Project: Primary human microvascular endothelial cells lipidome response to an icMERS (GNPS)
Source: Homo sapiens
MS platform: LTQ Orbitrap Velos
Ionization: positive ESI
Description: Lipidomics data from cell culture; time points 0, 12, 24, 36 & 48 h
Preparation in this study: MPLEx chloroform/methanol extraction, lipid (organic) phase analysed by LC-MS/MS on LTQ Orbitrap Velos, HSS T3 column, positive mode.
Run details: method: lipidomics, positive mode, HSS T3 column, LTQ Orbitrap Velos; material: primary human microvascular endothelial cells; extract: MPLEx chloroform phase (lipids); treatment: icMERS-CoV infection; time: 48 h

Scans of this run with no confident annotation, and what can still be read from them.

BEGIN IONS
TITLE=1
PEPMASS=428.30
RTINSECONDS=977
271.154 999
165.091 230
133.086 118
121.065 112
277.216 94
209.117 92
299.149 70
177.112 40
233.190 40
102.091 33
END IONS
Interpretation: Fragments with one fitting formula: 133.086 C6H13O3+.

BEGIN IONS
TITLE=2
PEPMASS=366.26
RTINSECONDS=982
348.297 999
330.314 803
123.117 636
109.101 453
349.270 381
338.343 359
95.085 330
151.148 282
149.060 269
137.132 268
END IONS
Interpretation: Fragments with one fitting formula: 151.148 C11H19+, 137.132 C10H17+, 123.117 C9H15+, 109.101 C8H13+, 95.085 C7H11+.

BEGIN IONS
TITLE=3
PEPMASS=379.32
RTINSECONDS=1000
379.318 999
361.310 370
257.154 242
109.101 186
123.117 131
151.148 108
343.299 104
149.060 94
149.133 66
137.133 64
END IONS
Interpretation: Fragments with one fitting formula: 151.148 C11H19+, 149.133 C11H17+, 137.133 C10H17+, 123.117 C9H15+, 109.101 C8H13+.

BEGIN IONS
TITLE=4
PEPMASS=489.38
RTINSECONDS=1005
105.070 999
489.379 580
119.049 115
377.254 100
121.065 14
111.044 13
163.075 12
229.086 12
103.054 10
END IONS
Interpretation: Fragments with one fitting formula: 105.070 C8H9+.

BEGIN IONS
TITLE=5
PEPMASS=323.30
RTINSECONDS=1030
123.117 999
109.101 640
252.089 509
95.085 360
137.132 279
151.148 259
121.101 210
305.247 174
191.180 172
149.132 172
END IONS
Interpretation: Fragments with one fitting formula: 123.117 C9H15+, 121.101 C9H13+, 109.101 C8H13+, 95.085 C7H11+.

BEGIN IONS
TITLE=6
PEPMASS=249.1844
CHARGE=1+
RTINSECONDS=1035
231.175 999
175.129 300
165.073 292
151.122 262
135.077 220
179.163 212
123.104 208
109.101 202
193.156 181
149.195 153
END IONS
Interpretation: Fragments with one fitting formula: 109.101 C8H13+.

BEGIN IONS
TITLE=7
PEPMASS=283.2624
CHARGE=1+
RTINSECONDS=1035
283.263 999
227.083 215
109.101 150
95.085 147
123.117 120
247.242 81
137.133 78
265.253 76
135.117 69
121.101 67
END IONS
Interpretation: Fragments with one fitting formula: 137.133 C10H17+, 123.117 C9H15+, 109.101 C8H13+, 95.085 C7H11+.

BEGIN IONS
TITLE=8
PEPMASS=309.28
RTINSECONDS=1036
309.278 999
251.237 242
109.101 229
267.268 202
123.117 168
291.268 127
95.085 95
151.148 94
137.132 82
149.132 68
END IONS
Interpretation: Fragments with one fitting formula: 151.148 C11H19+, 149.132 C11H17+, 137.132 C10H17+, 123.117 C9H15+, 109.101 C8H13+, 95.085 C7H11+.

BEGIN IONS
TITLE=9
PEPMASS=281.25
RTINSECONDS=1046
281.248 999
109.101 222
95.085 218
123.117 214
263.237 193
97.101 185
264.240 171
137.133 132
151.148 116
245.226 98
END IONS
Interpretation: No annotation.

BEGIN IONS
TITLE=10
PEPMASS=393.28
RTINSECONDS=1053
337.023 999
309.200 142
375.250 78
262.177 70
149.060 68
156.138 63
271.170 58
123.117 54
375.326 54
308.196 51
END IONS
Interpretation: Fragments with one fitting formula: 156.138 C9H18NO+, 123.117 C9H15+.

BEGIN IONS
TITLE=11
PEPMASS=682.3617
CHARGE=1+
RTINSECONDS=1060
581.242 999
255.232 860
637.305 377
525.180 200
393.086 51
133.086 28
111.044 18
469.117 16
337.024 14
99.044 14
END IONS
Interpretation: Unassigned.

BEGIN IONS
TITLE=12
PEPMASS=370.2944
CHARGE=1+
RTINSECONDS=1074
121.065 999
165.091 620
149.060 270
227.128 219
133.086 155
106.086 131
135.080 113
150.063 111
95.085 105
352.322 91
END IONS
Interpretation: Fragments with one fitting formula: 133.086 C6H13O3+, 106.086 C4H12NO2+, 95.085 C7H11+.

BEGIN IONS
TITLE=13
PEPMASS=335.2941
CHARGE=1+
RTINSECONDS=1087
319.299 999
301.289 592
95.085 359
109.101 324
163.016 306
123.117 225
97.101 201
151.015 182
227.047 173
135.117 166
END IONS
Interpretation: Fragments with one fitting formula: 135.117 C10H15+, 123.117 C9H15+, 109.101 C8H13+, 97.101 C7H13+, 95.085 C7H11+.

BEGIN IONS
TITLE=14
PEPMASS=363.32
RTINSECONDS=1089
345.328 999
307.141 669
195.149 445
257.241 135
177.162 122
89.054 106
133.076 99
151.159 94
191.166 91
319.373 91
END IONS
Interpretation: Fragments with one fitting formula: 133.076 C8H9N2+.

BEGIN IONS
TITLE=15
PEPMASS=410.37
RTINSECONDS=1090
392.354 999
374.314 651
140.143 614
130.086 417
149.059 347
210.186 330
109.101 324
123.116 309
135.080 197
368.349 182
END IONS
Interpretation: Fragments with one fitting formula: 140.143 C9H18N+, 123.116 C9H15+, 109.101 C8H13+.

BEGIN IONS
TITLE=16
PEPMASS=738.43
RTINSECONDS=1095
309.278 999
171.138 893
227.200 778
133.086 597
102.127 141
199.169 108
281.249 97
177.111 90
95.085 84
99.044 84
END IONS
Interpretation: Fragments with one fitting formula: 133.086 C6H13O3+, 102.127 C6H16N+, 95.085 C7H11+.

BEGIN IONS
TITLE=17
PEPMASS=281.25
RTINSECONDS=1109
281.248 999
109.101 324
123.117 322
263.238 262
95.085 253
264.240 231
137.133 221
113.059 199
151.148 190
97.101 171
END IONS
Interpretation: No confident match or formula.

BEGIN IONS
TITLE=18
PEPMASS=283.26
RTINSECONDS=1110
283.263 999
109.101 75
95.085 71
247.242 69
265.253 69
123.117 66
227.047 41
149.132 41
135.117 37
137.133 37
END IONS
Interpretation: Not annotated.

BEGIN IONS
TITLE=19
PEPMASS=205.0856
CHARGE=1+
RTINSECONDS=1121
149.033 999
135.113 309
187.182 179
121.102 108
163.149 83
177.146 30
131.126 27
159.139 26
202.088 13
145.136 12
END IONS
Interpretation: Fragments with one fitting formula: 121.102 C9H13+.

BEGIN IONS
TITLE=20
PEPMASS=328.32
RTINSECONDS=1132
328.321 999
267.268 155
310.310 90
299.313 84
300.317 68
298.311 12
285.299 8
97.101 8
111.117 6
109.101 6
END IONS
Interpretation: Fragments with one fitting formula: 97.101 C7H13+.

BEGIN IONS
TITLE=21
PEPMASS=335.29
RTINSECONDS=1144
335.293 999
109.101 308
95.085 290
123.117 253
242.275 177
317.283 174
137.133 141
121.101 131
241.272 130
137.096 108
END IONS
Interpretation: Fragments with one fitting formula: 123.117 C9H15+, 121.101 C9H13+, 109.101 C8H13+, 95.085 C7H11+.

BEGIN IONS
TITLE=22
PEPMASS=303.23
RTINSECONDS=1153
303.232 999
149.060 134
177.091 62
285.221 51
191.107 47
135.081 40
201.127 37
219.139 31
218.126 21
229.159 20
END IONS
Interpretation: Fragments with one fitting formula: 135.081 C9H11O+.

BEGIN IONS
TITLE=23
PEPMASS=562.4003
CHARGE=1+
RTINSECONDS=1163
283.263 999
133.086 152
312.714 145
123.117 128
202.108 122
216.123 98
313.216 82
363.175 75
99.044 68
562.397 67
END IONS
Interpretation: Fragments with one fitting formula: 133.086 C6H13O3+, 123.117 C9H15+.

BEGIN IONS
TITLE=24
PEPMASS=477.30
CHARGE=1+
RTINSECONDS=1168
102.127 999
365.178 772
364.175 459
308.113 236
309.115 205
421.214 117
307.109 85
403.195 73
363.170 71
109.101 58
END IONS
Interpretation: Fragments with one fitting formula: 109.101 C8H13+, 102.127 C6H16N+.

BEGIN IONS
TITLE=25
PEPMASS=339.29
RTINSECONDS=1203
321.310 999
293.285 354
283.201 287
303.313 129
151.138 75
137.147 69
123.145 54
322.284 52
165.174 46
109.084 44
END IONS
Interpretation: Not annotated.

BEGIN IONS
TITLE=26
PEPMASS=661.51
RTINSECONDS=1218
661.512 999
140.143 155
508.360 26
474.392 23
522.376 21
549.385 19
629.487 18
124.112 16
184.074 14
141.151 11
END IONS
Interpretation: Fragments with one fitting formula: 140.143 C9H18N+, 124.112 C8H14N+.

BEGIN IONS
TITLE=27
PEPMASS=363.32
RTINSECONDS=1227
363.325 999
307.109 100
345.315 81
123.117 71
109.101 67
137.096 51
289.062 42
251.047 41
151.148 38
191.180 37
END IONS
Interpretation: Fragments with one fitting formula: 151.148 C11H19+, 137.096 C9H13O+, 123.117 C9H15+, 109.101 C8H13+.

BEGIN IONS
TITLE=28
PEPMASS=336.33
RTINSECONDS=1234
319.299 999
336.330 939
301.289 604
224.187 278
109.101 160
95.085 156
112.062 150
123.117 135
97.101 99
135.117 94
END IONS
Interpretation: Fragments with one fitting formula: 135.117 C10H15+, 123.117 C9H15+, 109.101 C8H13+, 97.101 C7H13+, 95.085 C7H11+.

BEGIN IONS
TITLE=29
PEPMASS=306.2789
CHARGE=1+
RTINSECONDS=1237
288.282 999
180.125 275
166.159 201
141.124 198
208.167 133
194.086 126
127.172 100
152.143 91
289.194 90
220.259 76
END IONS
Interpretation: Fragments with one fitting formula: 166.159 C11H20N+, 152.143 C10H18N+.

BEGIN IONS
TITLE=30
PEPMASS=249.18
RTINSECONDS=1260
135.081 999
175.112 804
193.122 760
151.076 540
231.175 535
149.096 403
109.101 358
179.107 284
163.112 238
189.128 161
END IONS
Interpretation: No confident match or formula.
